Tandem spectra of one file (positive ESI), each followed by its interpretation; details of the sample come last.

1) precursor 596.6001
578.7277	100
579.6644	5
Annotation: The ion is C38H78NO3+. This scan alone may not settle the call. Some main peaks are unassigned, so the spectrum may be mixed. Eluted at 63.0 min.

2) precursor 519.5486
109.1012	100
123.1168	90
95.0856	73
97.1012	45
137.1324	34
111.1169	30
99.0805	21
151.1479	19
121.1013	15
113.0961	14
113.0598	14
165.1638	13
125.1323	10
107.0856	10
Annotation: Formula candidates: C36H71O+ 0.77. The first would be C36H70O as [M+H]+. Assuming C36H71O+: assigned ions: 165.1638 C12H21+, 151.1479 C11H19+, 137.1324 C10H17+, 125.1323 C9H17+, 123.1168 C9H15+, 121.1013 C9H13+, 113.0961 C7H13O+, 111.1169 C8H15+, 109.1012 C8H13+, 107.0856 C8H11+, 99.0805 C6H11O+, 97.1012 C7H13+, 95.0856 C7H11+. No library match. Eluted at 63.2 min.

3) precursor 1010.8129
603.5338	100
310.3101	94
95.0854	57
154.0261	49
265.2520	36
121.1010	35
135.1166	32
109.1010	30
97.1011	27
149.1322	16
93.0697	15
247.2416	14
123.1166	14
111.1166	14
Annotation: Likely formula C59H112NO9P ([M+H]+, ion C59H113NO9P+). Likely class: Glycerophospholipids. Eluted at 66.7 min.
Annotated peaks: 93.0697 C7H9+; 95.0854 C7H11+; 97.1011 C7H13+; 109.1010 C8H13+; 111.1166 C8H15+; 121.1010 C9H13+; 123.1166 C9H15+; 135.1166 C10H15+; 149.1322 C11H17+; 154.0261 C3H9NO4P+; 247.2416 C18H31+; 265.2520 C18H33O+; 310.3101 C20H40NO+; 603.5338 C39H71O4+
Structure candidates for C59H112NO9P [M+H]+, most likely first: CCCCCCCCC=CCCCCCCCC(=O)OCC(COP(=O)(O)OCCNC(=O)CCCCCCCCCCCCCCCCC)OC(=O)CCCCCCCC=CCCCCCCCC: 0.43; other: 0.57

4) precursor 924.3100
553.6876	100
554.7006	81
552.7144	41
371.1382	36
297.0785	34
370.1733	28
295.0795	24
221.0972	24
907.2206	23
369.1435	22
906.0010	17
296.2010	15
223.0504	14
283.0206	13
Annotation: Likely siloxane background ion. This scan alone may not settle the call. Eluted at 67.7 min.

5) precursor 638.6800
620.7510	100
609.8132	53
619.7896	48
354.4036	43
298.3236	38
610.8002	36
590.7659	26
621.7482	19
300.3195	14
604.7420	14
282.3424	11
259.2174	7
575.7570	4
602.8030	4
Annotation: Best ion formula, uncertain: C42H88NO2+. Eluted at 68.7 min.

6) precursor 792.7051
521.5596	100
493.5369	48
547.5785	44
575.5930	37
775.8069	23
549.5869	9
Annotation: Best ion formula, uncertain: C49H94NO6+. Eluted at 68.9 min.

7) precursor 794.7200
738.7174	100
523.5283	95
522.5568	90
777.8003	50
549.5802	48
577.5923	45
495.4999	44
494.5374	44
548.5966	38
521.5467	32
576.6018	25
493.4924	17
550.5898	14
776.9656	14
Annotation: Best ion formula, uncertain: C49H96NO6+. This scan alone may not settle the call. Eluted at 68.9 min.

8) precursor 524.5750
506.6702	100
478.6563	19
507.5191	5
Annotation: Best ion formula, uncertain: C35H74NO+. Eluted at 69.4 min.

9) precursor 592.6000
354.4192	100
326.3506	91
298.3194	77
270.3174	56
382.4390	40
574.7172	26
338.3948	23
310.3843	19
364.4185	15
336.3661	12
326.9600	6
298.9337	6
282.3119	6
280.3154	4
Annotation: Best ion formula, uncertain: C39H78NO2+. This scan alone may not settle the call. Eluted at 70.0 min.

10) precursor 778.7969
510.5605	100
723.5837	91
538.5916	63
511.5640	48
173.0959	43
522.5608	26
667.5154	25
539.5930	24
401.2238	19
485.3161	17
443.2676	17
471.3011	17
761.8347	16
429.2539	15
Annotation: Formula: undetermined. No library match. Eluted at 70.1 min.

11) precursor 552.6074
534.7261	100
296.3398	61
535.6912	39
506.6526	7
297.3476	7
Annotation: Likely inorganic or metal-containing ion. Eluted at 70.2 min.

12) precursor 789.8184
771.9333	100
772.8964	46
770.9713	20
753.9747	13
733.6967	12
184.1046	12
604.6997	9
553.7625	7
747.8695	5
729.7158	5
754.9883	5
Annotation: Best ion formula, uncertain: C52H105N2O2+. Another ion of the same compound would help confirm this. Eluted at 71.1 min.

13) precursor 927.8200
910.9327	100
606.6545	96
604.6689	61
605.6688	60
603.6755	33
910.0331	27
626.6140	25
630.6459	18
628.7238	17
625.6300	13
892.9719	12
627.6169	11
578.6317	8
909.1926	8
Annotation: Best ion formula, uncertain: C59H108NO6+. The selected precursor is its M+1 isotope peak. Eluted at 71.6 min.

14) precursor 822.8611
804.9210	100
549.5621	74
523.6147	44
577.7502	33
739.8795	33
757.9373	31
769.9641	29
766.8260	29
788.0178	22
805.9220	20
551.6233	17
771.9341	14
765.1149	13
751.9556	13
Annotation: Best ion formula, uncertain: C54H112NO3+. Another ion of the same compound would help confirm this. Eluted at 71.8 min.

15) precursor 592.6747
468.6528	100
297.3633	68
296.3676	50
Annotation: Best ion formula, uncertain: C41H86N+. Eluted at 74.5 min.

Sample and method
Organism: Homo sapiens
Acquired on: LTQ Orbitrap Velos
Run details: treatment: mock infection; material: primary human airway epithelial cells; time: 0 h; method: lipidomics LC-MS/MS positive mode, HSS T3 column, LTQ Orbitrap Velos
Title: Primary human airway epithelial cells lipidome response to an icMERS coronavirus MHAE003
